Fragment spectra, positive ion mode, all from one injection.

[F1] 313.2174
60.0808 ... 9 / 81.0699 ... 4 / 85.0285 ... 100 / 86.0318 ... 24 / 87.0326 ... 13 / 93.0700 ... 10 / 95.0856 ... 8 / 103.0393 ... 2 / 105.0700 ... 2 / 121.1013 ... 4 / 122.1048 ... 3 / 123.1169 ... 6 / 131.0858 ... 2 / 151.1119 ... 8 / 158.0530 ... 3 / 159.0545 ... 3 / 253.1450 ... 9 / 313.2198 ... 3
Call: Low-mass fragments fit 151.1119 C10H15O+, 123.1169 C9H15+, 95.0856 C7H11+, 93.0700 C7H9+, 85.0285 C4H5O2+, 60.0808 C3H10N+. Retention time: 421 s. CE 35.

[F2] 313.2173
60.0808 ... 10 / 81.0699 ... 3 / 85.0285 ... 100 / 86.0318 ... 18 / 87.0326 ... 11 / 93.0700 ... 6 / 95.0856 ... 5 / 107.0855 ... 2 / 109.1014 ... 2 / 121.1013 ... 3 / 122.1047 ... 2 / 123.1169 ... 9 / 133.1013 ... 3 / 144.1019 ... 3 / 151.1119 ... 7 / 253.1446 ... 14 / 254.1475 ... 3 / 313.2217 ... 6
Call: Low-mass fragments fit 151.1119 C10H15O+, 123.1169 C9H15+, 95.0856 C7H11+, 93.0700 C7H9+, 85.0285 C4H5O2+, 60.0808 C3H10N+. Retention time: 422 s. CE 35.

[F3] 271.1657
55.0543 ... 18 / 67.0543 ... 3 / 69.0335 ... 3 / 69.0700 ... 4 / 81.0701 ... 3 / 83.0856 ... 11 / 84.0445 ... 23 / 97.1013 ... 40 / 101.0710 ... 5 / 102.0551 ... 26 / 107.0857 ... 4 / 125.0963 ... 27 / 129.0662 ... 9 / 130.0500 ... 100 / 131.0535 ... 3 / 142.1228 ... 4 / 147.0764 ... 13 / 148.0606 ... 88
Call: C13H23N2O4+; most likely C13H22N2O4 as [M+H]+. No structure assigned. Likely class: Carboxylic acids and derivatives. Retention time: 422 s. CE 35.
Peaks: 148.0606 C5H10NO4+ | 147.0764 C5H11N2O3+ | 130.0500 C5H8NO3+ | 129.0662 C5H9N2O2+ | 125.0963 C8H13O+ | 107.0857 C8H11+ | 102.0551 C4H8NO2+ | 101.0710 C4H9N2O+ | 97.1013 C7H13+ | 84.0445 C4H6NO+ | 83.0856 C6H11+ | 55.0543 C4H7+

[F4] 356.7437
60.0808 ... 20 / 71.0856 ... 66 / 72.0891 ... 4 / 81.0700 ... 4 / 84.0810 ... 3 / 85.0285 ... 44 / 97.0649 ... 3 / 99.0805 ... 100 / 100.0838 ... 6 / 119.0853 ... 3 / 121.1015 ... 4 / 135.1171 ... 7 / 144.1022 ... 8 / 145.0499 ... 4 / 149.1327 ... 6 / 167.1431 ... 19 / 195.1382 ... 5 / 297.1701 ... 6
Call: Low-mass fragments fit 149.1327 C11H17+, 144.1022 C7H14NO2+, 135.1171 C10H15+, 99.0805 C6H11O+, 85.0285 C4H5O2+, 71.0856 C5H11+, 60.0808 C3H10N+. Retention time: 425 s. CE 35.

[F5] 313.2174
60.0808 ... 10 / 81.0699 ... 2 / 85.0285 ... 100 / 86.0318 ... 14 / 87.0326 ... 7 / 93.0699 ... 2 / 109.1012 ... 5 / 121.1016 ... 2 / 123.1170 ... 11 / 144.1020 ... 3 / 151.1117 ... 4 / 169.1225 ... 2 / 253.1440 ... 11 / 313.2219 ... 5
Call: Low-mass fragments fit 123.1170 C9H15+, 85.0285 C4H5O2+, 60.0808 C3H10N+. Retention time: 426 s. CE 35.

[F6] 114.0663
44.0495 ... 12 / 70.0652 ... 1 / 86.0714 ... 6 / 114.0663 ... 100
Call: C4H8N3O+; most likely C4H7N3O as [M+H]+. No structure assigned. Retention time: 427 s. CE 35.
Possible structures for C4H7N3O [M+H]+ (probability): Creatinine, CN1CC(=O)NC1=N, p=0.36 | something else, p=0.64
Peaks: 114.0663 C4H8N3O+ (precursor) | 86.0714 C3H8N3+ | 44.0495 C2H6N+

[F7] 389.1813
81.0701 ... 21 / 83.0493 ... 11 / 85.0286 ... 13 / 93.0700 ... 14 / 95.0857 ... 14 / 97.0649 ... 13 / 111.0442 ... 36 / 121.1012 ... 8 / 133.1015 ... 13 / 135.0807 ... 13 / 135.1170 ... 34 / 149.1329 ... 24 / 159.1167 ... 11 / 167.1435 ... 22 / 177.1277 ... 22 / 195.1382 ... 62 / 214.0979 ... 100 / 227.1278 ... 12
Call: Ion formula probably C18H29O9+. Retention time: 428 s. CE 35.
Peaks: 227.1278 C12H19O4+ | 195.1382 C12H19O2+ | 177.1277 C12H17O+ | 167.1435 C11H19O+ | 159.1167 C12H15+ | 149.1329 C11H17+ | 135.1170 C10H15+ | 135.0807 C9H11O+ | 133.1015 C10H13+ | 121.1012 C9H13+ | 111.0442 C6H7O2+ | 97.0649 C6H9O+ | 95.0857 C7H11+ | 93.0700 C7H9+ | 85.0286 C4H5O2+ | 83.0493 C5H7O+ | 81.0701 C6H9+

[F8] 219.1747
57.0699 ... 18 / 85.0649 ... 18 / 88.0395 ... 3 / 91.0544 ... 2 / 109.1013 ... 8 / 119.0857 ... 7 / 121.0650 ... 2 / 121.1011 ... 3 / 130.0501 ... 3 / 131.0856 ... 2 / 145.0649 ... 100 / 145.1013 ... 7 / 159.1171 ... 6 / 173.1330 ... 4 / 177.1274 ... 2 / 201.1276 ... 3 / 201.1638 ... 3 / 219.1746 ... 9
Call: Composition C15H23O+; not identified further. Much of the strong signal is not assigned to this ion. Retention time: 430 s. CE 35.

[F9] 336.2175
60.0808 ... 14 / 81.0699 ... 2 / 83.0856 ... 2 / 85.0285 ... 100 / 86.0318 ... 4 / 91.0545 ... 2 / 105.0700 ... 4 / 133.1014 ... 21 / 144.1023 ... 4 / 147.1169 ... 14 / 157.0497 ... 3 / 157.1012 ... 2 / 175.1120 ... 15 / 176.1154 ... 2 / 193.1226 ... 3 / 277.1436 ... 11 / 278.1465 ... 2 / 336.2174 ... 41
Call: A weak lead: CAR 12:4, C19H29NO4, [M+H]+. Retention time: 431 s. CE 35.
Peaks: 336.2174 C19H30NO4+ (precursor) | 277.1436 C16H21O4+ | 175.1120 C12H15O+ | 147.1169 C11H15+ | 133.1014 C10H13+ | 85.0285 C4H5O2+ | 60.0808 C3H10N+

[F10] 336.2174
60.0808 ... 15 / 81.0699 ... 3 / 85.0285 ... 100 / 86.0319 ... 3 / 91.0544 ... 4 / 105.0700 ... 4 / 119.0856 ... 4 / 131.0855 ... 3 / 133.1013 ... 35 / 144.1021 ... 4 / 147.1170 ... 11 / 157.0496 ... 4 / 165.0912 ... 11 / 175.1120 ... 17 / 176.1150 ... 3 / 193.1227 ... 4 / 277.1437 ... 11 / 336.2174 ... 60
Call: A weak lead: CAR 12:4, C19H29NO4, [M+H]+. Retention time: 432 s. CE 35.
Peaks: 336.2174 C19H30NO4+ (precursor) | 277.1437 C16H21O4+ | 175.1120 C12H15O+ | 165.0912 C10H13O2+ | 157.0496 C7H9O4+ | 147.1170 C11H15+ | 144.1021 C7H14NO2+ | 133.1013 C10H13+ | 119.0856 C9H11+ | 105.0700 C8H9+ | 85.0285 C4H5O2+ | 60.0808 C3H10N+

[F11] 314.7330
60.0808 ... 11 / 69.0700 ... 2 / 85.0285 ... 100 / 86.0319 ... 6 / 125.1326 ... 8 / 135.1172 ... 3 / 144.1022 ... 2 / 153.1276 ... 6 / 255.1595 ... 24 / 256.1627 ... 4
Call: Low-mass fragments fit 85.0285 C4H5O2+, 60.0808 C3H10N+. Retention time: 432 s. CE 35.

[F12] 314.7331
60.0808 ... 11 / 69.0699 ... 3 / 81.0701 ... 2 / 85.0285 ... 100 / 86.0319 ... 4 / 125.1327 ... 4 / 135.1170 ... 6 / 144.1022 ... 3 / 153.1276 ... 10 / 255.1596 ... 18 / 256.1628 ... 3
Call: Low-mass fragments fit 85.0285 C4H5O2+, 60.0808 C3H10N+. Retention time: 433 s. CE 35.

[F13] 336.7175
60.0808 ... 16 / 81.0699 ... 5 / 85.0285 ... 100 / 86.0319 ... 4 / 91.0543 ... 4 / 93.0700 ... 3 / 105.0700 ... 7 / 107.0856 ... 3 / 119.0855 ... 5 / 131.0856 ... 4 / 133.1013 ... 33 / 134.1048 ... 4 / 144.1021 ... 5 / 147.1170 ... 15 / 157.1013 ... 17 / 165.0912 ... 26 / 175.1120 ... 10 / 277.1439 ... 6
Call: Low-mass fragments fit 133.1013 C10H13+, 119.0855 C9H11+, 105.0700 C8H9+, 85.0285 C4H5O2+, 60.0808 C3H10N+. Retention time: 433 s. CE 35.

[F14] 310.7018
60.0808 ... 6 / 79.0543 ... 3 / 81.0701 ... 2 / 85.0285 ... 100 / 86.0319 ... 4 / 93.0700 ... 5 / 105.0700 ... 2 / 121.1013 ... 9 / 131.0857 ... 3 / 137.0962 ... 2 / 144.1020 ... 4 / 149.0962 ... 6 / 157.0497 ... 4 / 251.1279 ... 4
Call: Low-mass fragments fit 85.0285 C4H5O2+, 60.0808 C3H10N+. Retention time: 434 s. CE 35.

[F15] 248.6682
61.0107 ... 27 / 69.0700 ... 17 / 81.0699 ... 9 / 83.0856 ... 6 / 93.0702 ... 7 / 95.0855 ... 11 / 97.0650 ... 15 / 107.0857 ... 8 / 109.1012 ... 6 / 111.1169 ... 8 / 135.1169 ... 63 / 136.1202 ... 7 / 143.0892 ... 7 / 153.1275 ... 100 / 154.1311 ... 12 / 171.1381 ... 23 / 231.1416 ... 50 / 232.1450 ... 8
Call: Unknown. Retention time: 435 s. CE 35.

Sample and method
Acquired on: Thermo Orbitrap Exploris 480
Run type: pooled QC
Run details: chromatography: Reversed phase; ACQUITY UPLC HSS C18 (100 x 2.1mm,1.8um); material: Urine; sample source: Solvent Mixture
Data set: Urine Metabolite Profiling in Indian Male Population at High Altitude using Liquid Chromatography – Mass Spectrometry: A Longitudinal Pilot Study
